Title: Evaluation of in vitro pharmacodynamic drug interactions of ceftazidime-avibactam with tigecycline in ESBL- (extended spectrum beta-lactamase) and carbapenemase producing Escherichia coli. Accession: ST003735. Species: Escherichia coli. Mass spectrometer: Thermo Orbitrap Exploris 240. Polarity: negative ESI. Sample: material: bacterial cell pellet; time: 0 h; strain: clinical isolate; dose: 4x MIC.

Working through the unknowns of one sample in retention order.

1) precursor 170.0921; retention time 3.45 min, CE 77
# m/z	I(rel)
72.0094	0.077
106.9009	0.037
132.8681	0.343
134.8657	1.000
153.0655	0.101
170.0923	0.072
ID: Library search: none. No confident formula. The spectrum may be mixed.

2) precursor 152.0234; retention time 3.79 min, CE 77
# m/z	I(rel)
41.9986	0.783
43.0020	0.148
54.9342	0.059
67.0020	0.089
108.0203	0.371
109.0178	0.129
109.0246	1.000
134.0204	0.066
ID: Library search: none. No confident formula. The spectrum may be mixed.

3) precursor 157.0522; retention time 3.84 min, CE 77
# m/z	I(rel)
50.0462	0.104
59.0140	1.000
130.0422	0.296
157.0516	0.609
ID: Composition C8H5N4-; not identified further. This scan alone may not settle the call. The spectrum may be mixed.

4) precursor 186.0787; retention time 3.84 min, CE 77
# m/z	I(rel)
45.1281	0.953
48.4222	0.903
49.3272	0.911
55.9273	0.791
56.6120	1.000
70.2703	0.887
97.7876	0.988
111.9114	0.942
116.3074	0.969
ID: Composition C9H8N5-; not identified further. This scan alone may not settle the call. Some main peaks are unassigned, so the spectrum may be mixed. The spectrum may be mixed.

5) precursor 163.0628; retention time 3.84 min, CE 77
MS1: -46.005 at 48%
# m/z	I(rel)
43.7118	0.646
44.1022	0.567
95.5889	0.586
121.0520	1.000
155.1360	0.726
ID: Best ion formula, uncertain: C7H7N4O-. Another ion of the same compound would help confirm this. Some main peaks are unassigned, so the spectrum may be mixed.

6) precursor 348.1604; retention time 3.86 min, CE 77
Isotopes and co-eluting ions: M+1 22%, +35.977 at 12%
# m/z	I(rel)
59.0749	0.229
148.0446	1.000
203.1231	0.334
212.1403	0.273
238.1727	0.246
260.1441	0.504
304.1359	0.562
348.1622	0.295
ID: [M-H]- of C14H27N3O5S; a weak lead is Thr-Val-Met, CSCCC(NC(=O)C(NC(=O)C(N)C(C)O)C(C)C)C(=O)O or something close to it. Estimated probability 0.66.
Ranked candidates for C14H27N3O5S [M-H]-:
  Thr-Val-Met, CSCCC(NC(=O)C(NC(=O)C(N)C(C)O)C(C)C)C(=O)O, p=0.66
  none of these, p=0.34
Peaks:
  m/z 348.1622 precursor
  m/z 260.1441 C11H22N3O2S- loss of C3H4O3
  m/z 212.1403 C10H18N3O2-
  m/z 203.1231 C9H19N2OS-
  m/z 148.0446 C5H10NO2S-

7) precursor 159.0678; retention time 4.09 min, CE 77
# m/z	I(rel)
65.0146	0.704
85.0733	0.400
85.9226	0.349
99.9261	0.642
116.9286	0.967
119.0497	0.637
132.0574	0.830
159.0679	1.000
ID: Best ion formula, uncertain: C8H7N4-. The spectrum may be mixed.

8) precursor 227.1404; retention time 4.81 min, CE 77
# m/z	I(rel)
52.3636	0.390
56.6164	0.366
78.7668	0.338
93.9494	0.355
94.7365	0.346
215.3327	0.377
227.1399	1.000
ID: Best ion formula, uncertain: C11H19N2O3-. This scan alone may not settle the call. The spectrum may be mixed.

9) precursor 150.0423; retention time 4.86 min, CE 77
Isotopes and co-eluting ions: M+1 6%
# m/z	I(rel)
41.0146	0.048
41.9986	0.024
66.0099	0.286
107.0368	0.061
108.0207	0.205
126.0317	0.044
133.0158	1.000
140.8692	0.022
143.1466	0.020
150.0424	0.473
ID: Likely guanine, Nc1nc(O)c2[nH]cnc2n1 (C5H5N5O, [M-H]-). Estimated probability 0.90.
Ranked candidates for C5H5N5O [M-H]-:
  guanine, Nc1nc(O)c2[nH]cnc2n1, p=0.90
  none of these, p=0.10
Peaks:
  m/z 150.0424 precursor
  m/z 108.0207 C4H2N3O- loss of CH2N2
  m/z 107.0368 C4H3N4- loss of HNCO

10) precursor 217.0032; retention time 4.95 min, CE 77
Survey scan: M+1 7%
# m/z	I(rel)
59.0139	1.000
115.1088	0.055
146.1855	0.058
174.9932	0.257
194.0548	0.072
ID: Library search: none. Candidate ion formulas, none certain: C4H11O6P2- (67% of fragment height). Mass differences fit C2H2O to 174.9932.

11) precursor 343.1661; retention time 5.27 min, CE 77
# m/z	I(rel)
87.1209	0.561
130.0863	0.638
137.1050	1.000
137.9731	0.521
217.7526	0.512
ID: Best ion formula, uncertain: C19H23N2O4-. Some main peaks are unassigned, so the spectrum may be mixed.

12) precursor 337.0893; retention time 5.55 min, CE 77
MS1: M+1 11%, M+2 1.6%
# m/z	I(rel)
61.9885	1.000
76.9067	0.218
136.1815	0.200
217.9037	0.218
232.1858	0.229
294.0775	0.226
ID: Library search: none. Candidate ion formulas, none certain: C11H17N2O10- (30% of fragment height).

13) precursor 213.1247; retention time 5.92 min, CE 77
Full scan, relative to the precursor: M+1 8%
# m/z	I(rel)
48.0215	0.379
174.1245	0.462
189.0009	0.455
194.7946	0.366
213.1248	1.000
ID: Best ion formula, uncertain: C10H17N2O3-.

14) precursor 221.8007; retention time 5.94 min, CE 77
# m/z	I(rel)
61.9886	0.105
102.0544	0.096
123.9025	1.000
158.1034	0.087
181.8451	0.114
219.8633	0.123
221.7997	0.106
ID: Reads as inorganic or metal-containing ion. Estimated probability 0.65.

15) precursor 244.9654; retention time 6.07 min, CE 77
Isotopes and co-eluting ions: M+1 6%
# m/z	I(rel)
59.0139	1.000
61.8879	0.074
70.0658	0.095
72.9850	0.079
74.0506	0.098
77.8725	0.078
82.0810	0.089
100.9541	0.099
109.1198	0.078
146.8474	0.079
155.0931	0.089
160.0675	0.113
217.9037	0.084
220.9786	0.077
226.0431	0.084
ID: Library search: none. No confident formula.

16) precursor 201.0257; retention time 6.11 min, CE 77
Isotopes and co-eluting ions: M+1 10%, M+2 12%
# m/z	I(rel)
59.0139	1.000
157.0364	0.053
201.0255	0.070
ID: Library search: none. Candidate ion formulas, none certain: C5H13O4S2- (63% of fragment height).

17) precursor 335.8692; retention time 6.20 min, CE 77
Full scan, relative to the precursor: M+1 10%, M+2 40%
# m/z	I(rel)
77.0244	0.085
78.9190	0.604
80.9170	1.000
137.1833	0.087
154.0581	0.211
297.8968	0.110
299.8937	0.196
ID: Reads as inorganic or metal-containing ion. Estimated probability 0.65.

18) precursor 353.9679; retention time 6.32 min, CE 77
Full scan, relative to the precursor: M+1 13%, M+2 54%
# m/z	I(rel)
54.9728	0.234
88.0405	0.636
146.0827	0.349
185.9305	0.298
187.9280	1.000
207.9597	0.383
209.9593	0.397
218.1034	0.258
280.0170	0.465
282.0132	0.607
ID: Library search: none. No confident formula.

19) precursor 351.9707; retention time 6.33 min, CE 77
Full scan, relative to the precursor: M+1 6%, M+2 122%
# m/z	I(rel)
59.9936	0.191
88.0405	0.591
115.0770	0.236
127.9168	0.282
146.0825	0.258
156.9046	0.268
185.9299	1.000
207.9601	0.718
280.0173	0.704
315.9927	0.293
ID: Reads as inorganic or metal-containing ion. This scan alone may not settle the call. Estimated probability 0.78.
